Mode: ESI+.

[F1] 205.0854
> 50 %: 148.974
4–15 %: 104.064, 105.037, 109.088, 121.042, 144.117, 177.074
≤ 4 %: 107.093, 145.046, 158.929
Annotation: Tentative composition C12H13O3+. This scan alone may not settle the call. Much of the strong signal is not assigned to this ion. tR 15.7 min.

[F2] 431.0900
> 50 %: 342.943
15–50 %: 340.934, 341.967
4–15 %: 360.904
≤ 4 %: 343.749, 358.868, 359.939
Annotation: Likely inorganic or metal-containing ion. This scan alone may not settle the call. (p = 0.74). tR 16.2 min.

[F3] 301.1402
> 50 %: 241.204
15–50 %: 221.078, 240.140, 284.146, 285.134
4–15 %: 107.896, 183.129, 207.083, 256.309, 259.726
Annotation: The ion is C16H22NaO4+. Another ion of the same compound would help confirm this. tR 16.5 min.

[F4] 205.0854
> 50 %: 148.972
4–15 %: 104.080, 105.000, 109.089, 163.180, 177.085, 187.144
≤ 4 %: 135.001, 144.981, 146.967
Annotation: Tentative composition C12H13O3+. This scan alone may not settle the call. Much of the strong signal is not assigned to this ion. tR 17.1 min.

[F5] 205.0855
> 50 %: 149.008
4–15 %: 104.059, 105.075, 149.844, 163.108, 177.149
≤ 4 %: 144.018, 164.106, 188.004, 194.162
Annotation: Tentative composition C12H13O3+. This scan alone may not settle the call. Much of the strong signal is not assigned to this ion. tR 19.8 min.

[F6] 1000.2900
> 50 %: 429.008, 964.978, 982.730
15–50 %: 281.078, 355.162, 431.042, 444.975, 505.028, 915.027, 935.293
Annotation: Likely siloxane background ion. This scan alone may not settle the call. (p = 0.93). tR 19.0 min.

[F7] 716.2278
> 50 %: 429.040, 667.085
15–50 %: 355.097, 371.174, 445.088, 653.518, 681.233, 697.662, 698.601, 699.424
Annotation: Likely siloxane background ion. This scan alone may not settle the call. (p = 0.93). tR 15.2 min.

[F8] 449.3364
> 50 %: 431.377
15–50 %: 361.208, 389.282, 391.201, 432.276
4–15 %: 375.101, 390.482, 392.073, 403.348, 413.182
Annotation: Tentative composition C26H45N2O4+. This scan alone may not settle the call. Much of the strong signal is not assigned to this ion. tR 14.0 min.

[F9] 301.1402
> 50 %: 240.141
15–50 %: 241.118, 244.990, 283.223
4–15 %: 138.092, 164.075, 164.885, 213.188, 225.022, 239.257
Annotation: Tentative composition C16H22NaO4+. Another ion of the same compound would help confirm this. tR 18.2 min.

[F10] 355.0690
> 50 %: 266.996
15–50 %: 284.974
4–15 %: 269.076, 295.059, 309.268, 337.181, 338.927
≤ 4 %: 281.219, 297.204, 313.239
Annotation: Likely siloxane background ion. This scan alone may not settle the call. (p = 0.93). tR 20.3 min.

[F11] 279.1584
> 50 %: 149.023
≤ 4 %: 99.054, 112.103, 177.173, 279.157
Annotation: Ion C16H23O4+, likely [M+H]+ of C16H22O4; structure open. (p = 0.79). tR 14.3 min.
Assigned peaks: 149.023 C8H5O3+ | 279.157 C16H23O4+ precursor
Chance of each structure for C16H22O4 [M+H]+: Diisobutyl phthalate, CC(C)COC(=O)c1ccccc1C(=O)OCC(C)C (0.26) | Dibutyl phthalate, CCCCOC(=O)c1ccccc1C(=O)OCCCC (0.05) | Octyl hydrogen phthalate, CCCCCCCCOC(=O)c1ccccc1C(=O)O (0.05) | something else (0.64)

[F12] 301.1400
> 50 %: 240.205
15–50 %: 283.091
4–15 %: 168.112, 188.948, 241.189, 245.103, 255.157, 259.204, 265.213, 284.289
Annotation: The ion is C16H22NaO4+. Another ion of the same compound would help confirm this. tR 16.0 min.

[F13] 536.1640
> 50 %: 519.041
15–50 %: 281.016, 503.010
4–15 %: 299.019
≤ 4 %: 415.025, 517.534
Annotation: Likely siloxane background ion. This scan alone may not settle the call. (p = 0.93). tR 18.6 min.

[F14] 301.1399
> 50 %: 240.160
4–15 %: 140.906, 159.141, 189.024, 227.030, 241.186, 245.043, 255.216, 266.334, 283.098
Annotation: Tentative composition C16H22NaO4+. Another ion of the same compound would help confirm this. tR 13.8 min.

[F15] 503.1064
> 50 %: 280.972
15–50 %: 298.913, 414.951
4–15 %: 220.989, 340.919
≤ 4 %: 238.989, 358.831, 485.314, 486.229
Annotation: Likely siloxane background ion. This scan alone may not settle the call. (p = 0.93). tR 18.6 min.

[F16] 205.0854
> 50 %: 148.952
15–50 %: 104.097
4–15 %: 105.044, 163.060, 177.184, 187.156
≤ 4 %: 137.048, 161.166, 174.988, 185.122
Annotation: Tentative composition C12H13O3+. This scan alone may not settle the call. Much of the strong signal is not assigned to this ion. tR 18.0 min.

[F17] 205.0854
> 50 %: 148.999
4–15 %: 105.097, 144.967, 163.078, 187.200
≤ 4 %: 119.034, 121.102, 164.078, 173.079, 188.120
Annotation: The ion is C12H13O3+. This scan alone may not settle the call. Much of the strong signal is not assigned to this ion. tR 14.6 min.

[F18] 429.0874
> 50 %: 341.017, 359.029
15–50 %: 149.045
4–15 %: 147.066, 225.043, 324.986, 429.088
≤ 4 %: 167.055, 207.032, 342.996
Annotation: Likely siloxane background ion. (p = 0.95). tR 16.2 min.

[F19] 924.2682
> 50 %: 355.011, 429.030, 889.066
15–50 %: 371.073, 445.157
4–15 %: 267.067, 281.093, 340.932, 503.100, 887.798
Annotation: Likely siloxane background ion. This scan alone may not settle the call. (p = 0.93). tR 17.4 min.

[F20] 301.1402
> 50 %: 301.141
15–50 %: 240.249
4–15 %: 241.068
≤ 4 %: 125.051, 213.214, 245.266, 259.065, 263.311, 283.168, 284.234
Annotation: The ion is C16H22NaO4+. Another ion of the same compound would help confirm this. tR 19.7 min.

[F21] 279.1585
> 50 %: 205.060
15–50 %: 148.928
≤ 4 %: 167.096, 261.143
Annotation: The ion is C16H23O4+. This scan alone may not settle the call. Much of the strong signal is not assigned to this ion. tR 18.9 min.

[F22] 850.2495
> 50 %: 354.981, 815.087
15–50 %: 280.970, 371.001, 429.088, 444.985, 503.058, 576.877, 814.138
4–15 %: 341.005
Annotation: Likely siloxane background ion. This scan alone may not settle the call. (p = 0.93). tR 15.7 min.

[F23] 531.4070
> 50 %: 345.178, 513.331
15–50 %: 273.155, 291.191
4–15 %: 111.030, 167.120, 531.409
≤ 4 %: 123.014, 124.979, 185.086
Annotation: Tentative composition C30H59O5S+. This scan alone may not settle the call. Much of the strong signal is not assigned to this ion. tR 16.6 min.

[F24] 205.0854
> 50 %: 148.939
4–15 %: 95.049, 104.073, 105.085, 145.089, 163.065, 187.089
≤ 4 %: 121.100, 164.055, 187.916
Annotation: The ion is C12H13O3+. This scan alone may not settle the call. Much of the strong signal is not assigned to this ion. tR 14.0 min.

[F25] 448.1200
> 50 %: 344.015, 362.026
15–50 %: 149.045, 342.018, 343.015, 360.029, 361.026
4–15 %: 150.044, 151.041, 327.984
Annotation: Candidate ion formulas, none certain: C16H22N3O12+ (score 0.09, explains 81%). tR 16.2 min.

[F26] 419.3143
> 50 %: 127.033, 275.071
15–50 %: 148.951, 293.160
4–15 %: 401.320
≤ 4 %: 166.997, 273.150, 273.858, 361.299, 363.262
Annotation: Tentative composition C26H43O4+. This scan alone may not settle the call. Much of the strong signal is not assigned to this ion. tR 13.9 min.

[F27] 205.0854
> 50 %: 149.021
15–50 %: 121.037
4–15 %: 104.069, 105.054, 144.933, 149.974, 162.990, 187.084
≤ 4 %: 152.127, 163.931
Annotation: The ion is C12H13O3+. This scan alone may not settle the call. Much of the strong signal is not assigned to this ion. tR 15.2 min.

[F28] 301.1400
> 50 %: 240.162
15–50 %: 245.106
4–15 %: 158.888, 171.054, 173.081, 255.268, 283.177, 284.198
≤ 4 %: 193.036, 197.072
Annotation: Tentative composition C16H22NaO4+. Another ion of the same compound would help confirm this. tR 15.3 min.

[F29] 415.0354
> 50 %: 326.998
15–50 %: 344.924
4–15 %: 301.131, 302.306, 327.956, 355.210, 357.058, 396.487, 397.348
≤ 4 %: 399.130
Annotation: Likely inorganic or metal-containing ion. This scan alone may not settle the call. (p = 0.78). tR 18.5 min.

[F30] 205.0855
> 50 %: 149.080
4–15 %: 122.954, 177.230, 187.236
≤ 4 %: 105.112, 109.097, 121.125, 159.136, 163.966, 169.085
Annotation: Tentative composition C12H13O3+. This scan alone may not settle the call. Much of the strong signal is not assigned to this ion. tR 18.7 min.

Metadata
Instrument: LTQ Velos ETD
Study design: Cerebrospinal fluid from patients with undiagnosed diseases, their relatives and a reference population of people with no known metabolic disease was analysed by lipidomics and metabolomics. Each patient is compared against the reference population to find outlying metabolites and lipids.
Run type: blank
Method: LC-MS/MS lipidomics, positive mode
Data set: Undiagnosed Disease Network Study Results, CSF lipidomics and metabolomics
